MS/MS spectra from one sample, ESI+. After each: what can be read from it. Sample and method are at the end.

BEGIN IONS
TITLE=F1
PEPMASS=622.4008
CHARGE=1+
59.0496 4 C3H7O+
87.0442 12 C4H7O2+
89.0598 100 C4H9O2+
103.0754 2
107.0702 2
131.0703 4
133.0859 59 C6H13O3+
147.1015 3
177.1122 15 C8H17O4+
447.3478 3
END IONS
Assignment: Ion C27H60NO14+, likely [M+NH4]+ of C27H56O14; structure open. Class: Organooxygen compounds. tR 2.6 min.
Candidates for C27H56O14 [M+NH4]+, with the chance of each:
  COCCOCCOCCOCCOCCOCCOCCOCCOCCOCCOCCOCCOCCO (0.24)
  OCCOCCOCCOCCOCCOCCOCCCOCCOCCOCCOCCOCCOCCO (in silico) (0.04)
  CC(COCCOCCOCCOCCOCCOCCO)OCCOCCOCCOCCOCCOCCO (in silico) (0.03)
  CC(O)COCCOCCOCCOCCOCCOCCOCCOCCOCCOCCOCCOCCO (in silico) (0.03)
  not listed (0.66)

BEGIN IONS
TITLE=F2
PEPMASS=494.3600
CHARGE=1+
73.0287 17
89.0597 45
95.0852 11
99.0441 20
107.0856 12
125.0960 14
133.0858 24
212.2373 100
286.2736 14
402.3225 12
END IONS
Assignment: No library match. Candidate ion formulas, none certain: C25H53NO6P+, score 0.40. Small ions: 107.0856 C8H11+, 95.0852 C7H11+, 89.0597 C4H9O2+, 73.0287 C3H5O2+. Possible markers: 89.0597 (polyethylene glycol unit). tR 4.6 min.

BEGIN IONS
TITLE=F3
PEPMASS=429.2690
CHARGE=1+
59.0496 7 C3H7O+
87.0442 10 C4H7O2+
89.0598 100 C4H9O2+
133.0860 54 C6H13O3+
147.1015 4 C7H15O3+
177.1122 11 C8H17O4+
231.0537 15
249.0638 7
251.1274 5
327.2007 6 C14H31O8+ (C5H10O2 lost)
END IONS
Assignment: Ion C19H41O10+, likely [M+H]+ of C19H40O10; structure open. Class: Organooxygen compounds. tR 2.3 min.
Candidates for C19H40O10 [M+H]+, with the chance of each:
  CC(O)COCCOCCOCCOCCOCCOCCOCCOCCO (0.13)
  CC(CO)OCCOCCOCCOCCOCCOCCOCCOCCO (in silico) (0.06)
  OCCCOCCOCCOCCOCCOCCOCCOCCOCCO (in silico) (0.04)
  nonaethylene glycol monomethyl ether, COCCOCCOCCOCCOCCOCCOCCOCCOCCO (0.04)
  not listed (0.73)

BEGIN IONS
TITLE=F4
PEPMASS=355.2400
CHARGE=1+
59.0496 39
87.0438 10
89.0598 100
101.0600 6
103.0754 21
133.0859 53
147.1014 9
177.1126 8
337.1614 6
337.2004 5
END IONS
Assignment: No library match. Formula: undetermined. Small ions: 101.0600 C5H9O2+, 89.0598 C4H9O2+, 87.0438 C4H7O2+, 59.0496 C3H7O+. Possible markers: 89.0598 (polyethylene glycol unit). tR 2.3 min.

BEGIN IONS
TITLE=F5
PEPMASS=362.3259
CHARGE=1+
57.0704 5 C4H9+
81.0700 6 C6H9+
95.0854 7 C7H11+
107.0852 4 C8H11+
109.1012 6 C8H13+
125.0960 7 C8H13O+
132.1019 20 C6H14NO2+
133.1009 5 C10H13+
194.1387 6 C8H20NO4+ (C12H24 lost)
362.3266 100 C20H44NO4+ precursor
END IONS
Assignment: Ion C20H44NO4+, likely [M]+ of C20H44NO4; structure open. tR 4.3 min.

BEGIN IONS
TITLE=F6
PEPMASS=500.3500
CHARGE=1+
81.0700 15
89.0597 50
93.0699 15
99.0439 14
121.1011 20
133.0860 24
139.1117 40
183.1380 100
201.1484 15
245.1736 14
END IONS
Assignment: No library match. Formula: undetermined. Small ions: 121.1011 C9H13+, 93.0699 C7H9+, 89.0597 C4H9O2+, 81.0700 C6H9+. Possible markers: 89.0597 (polyethylene glycol unit). tR 3.5 min.

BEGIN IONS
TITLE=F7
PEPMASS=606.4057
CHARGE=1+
59.0496 44 C3H7O+
87.0441 10 C4H7O2+
89.0598 100 C4H9O2+
101.0598 7 C5H9O2+
103.0754 29 C5H11O2+
133.0859 54 C6H13O3+
147.1016 20 C7H15O3+
161.1173 6 C8H17O3+
177.1121 12 C8H17O4+
447.3472 5
END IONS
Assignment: Ion C27H60NO13+, likely [M+NH4]+ of C27H56O13; structure open. Class: Organooxygen compounds. tR 2.9 min.
Candidates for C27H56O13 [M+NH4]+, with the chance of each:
  CCOCCOCCOCCOCCOCCOCCOCCOCCOCCOCCOCCOCCOC (0.07)
  CCCOCCOCCOCCOCCOCCOCCOCCOCCOCCOCCOCCOCCO (0.05)
  not listed (0.88)

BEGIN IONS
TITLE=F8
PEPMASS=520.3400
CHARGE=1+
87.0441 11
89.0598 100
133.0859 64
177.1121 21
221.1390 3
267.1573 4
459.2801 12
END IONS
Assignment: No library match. Formula: undetermined. Small ions: 89.0598 C4H9O2+, 87.0441 C4H7O2+. Possible markers: 89.0598 (polyethylene glycol unit). tR 2.2 min.

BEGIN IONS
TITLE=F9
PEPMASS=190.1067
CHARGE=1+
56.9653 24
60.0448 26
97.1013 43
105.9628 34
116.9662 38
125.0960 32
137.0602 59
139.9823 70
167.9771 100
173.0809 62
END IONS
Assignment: The ion is C8H16NO4+. Some main peaks are unassigned, so the spectrum may be mixed. tR 1.5 min.

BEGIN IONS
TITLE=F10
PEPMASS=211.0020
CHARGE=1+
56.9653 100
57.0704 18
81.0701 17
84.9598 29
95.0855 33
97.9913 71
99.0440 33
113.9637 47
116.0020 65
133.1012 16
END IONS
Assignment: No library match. Formula: undetermined. tR 9.0 min.

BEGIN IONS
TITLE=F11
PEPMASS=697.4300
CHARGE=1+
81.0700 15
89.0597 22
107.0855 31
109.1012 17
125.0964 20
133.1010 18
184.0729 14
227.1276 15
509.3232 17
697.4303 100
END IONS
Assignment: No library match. Formula: undetermined. Small ions: 133.1010 C10H13+, 125.0964 C8H13O+, 109.1012 C8H13+, 107.0855 C8H11+, 89.0597 C4H9O2+, 81.0700 C6H9+. Possible markers: 89.0597 (polyethylene glycol unit). tR 4.8 min.

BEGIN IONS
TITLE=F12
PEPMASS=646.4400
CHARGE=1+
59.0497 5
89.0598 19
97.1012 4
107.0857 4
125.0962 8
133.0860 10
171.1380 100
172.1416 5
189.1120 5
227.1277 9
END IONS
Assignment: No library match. Formula: undetermined. Small ions: 89.0598 C4H9O2+, 59.0497 C3H7O+. Possible markers: 89.0598 (polyethylene glycol unit). tR 4.6 min.

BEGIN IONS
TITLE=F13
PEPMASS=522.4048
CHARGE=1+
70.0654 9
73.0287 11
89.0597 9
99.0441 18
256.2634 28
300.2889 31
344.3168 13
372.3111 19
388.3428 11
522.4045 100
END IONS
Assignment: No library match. Formula: undetermined. Small ions: 89.0597 C4H9O2+, 73.0287 C3H5O2+, 70.0654 C4H8N+. Possible markers: 89.0597 (polyethylene glycol unit), 70.0654 (proline immonium). tR 4.6 min.

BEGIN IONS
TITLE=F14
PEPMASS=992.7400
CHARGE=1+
57.0704 91 C4H9+
59.0496 46 C3H7O+
71.0858 100 C5H11+
85.1013 65 C6H13+
87.0440 12 C4H7O2+
89.0597 60 C4H9O2+
103.0754 30 C5H11O2+
133.0859 32 C6H13O3+
285.2782 11 C18H37O2+
447.3476 13 C28H47O4+
END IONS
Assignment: [M+NH4]+ of C50H102O17; a weak lead is CCCCCCCCCCCCCCCCCCOCCOCCOCCOCCOCCOCCOCCOCCOCCOCCOCCOCCOCCOCCOCCOCCO or something close to it. tR 6.0 min.
Candidates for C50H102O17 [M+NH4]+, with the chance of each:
  CCCCCCCCCCCCCCCCCCOCCOCCOCCOCCOCCOCCOCCOCCOCCOCCOCCOCCOCCOCCOCCOCCO (0.40)
  CC(C)CCCCCCCCCCCCCCCOCCOCCOCCOCCOCCOCCOCCOCCOCCOCCOCCOCCOCCOCCOCCOCCO (0.07)
  not listed (0.53)

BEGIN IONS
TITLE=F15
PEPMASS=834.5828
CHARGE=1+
57.0704 5 C4H9+
71.0859 5 C5H11+
85.1013 4
87.0441 4
89.0598 26 C4H9O2+
133.0859 15 C6H13O3+
177.1122 4 C8H17O4+
184.0732 3
227.2007 100 C14H27O2+
228.2039 6
END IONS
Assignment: Likely CCCCCCCCCCCC(=O)OCCOCCOCCOCCOCCOCCOCCOCCOCCOCCOCCOCCOCCOCCO or a close isomer (C40H80O16, [M+NH4]+). Class: Fatty Acyls. tR 5.3 min.
Candidates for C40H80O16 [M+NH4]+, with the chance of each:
  CCCCCCCCCCCC(=O)OCCOCCOCCOCCOCCOCCOCCOCCOCCOCCOCCOCCOCCOCCO (0.73)
  not listed (0.27)

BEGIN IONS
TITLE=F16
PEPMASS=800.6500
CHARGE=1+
57.0340 23 C3H5O+
57.0704 98 C4H9+
59.0496 78 C3H7O+
69.0702 25 C5H9+
71.0859 100 C5H11+
85.1013 67 C6H13+
89.0598 73
103.0754 44 C5H11O2+
133.0859 23
184.0731 20 C9H12O4+•
END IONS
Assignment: Ion C42H90NO12+, likely [M+NH4]+ of C42H86O12; structure open. tR 6.2 min.

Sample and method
Species: Homo sapiens
Acquired on: Q Exactive
Preparation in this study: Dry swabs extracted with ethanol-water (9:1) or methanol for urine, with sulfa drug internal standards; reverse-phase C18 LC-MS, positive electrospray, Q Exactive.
Method: C18 positive ESI, Q Exactive
Material: anal region
Clinical group: healthy
Extract: ethanol-water (9:1)
Dataset: Amerindians UrbanizationGradient
Accession: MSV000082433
